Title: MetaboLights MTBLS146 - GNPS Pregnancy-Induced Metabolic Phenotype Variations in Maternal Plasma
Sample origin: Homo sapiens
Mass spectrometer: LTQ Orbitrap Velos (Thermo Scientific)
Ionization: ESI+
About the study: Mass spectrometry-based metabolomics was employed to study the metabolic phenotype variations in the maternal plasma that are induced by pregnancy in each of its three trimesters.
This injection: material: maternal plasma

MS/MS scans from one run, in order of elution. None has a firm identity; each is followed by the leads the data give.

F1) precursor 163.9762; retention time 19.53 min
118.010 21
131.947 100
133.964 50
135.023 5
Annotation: Likely inorganic or metal-containing ion.

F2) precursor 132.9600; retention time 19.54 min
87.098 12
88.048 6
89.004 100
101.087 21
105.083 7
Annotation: Likely inorganic or metal-containing ion. This scan alone may not settle the call.

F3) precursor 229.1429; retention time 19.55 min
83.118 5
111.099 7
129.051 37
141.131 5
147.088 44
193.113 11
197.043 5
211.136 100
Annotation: Ion formula probably C12H21O4+. This scan alone may not settle the call. Some main peaks are unassigned, so the spectrum may be mixed.

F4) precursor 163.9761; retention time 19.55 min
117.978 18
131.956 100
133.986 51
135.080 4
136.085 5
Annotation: Likely inorganic or metal-containing ion. This scan alone may not settle the call.

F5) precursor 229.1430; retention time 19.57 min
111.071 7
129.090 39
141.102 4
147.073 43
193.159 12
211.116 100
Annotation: Ion formula probably C12H21O4+. This scan alone may not settle the call. Some main peaks are unassigned, so the spectrum may be mixed.

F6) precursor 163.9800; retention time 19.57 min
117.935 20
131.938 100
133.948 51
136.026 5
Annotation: Likely inorganic or metal-containing ion.

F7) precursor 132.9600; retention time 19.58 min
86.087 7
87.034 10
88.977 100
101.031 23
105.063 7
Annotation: Likely inorganic or metal-containing ion. This scan alone may not settle the call.

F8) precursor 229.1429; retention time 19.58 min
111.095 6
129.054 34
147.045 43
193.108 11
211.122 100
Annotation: Ion formula probably C12H21O4+. This scan alone may not settle the call. Some main peaks are unassigned, so the spectrum may be mixed.

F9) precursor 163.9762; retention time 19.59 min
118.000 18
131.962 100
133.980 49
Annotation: Likely inorganic or metal-containing ion. This scan alone may not settle the call.

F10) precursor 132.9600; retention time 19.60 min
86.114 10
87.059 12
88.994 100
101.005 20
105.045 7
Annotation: Likely inorganic or metal-containing ion. This scan alone may not settle the call.

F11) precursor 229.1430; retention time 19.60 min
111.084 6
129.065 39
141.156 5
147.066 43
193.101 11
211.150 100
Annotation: Ion formula C12H21O4+; adduct and structure open. This scan alone may not settle the call. Some main peaks are unassigned, so the spectrum may be mixed.

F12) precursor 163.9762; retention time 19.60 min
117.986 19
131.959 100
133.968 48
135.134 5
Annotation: Likely inorganic or metal-containing ion. This scan alone may not settle the call.

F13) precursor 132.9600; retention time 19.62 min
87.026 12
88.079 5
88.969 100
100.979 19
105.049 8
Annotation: Likely inorganic or metal-containing ion. This scan alone may not settle the call.

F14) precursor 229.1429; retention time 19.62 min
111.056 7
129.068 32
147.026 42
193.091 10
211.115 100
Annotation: Ion formula probably C12H21O4+. This scan alone may not settle the call. Some main peaks are unassigned, so the spectrum may be mixed.

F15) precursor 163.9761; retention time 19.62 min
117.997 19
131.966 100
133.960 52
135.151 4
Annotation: Likely inorganic or metal-containing ion. This scan alone may not settle the call.

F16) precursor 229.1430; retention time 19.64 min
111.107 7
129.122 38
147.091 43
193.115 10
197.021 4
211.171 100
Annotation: Ion formula probably C12H21O4+. This scan alone may not settle the call. Some main peaks are unassigned, so the spectrum may be mixed.

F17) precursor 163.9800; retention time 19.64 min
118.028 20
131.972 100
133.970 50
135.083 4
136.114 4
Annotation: Likely inorganic or metal-containing ion. This scan alone may not settle the call.

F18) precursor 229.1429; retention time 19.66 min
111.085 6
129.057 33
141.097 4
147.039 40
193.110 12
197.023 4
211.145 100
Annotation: Ion formula probably C12H21O4+. This scan alone may not settle the call. Some main peaks are unassigned, so the spectrum may be mixed.

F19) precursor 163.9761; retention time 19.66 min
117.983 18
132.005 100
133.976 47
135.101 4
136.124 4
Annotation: Likely inorganic or metal-containing ion. This scan alone may not settle the call.

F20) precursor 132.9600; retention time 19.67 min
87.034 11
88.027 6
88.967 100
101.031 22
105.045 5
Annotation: Likely inorganic or metal-containing ion. This scan alone may not settle the call.

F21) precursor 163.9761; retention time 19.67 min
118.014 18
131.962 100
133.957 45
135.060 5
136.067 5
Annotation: Probably not a sample metabolite as such: iron adduct ion, FeC3H8O4+. This scan alone may not settle the call.

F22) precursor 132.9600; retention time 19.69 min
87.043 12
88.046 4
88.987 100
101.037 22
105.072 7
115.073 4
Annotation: Likely inorganic or metal-containing ion. This scan alone may not settle the call.

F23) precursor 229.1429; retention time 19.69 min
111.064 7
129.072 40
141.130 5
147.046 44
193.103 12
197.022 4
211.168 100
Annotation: Ion formula C12H21O4+; adduct and structure open. This scan alone may not settle the call. Some main peaks are unassigned, so the spectrum may be mixed.

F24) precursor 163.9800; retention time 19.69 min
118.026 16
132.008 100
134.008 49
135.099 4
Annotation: Likely inorganic or metal-containing ion. This scan alone may not settle the call.

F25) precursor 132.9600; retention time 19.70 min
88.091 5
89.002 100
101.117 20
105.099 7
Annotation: Likely inorganic or metal-containing ion. This scan alone may not settle the call.
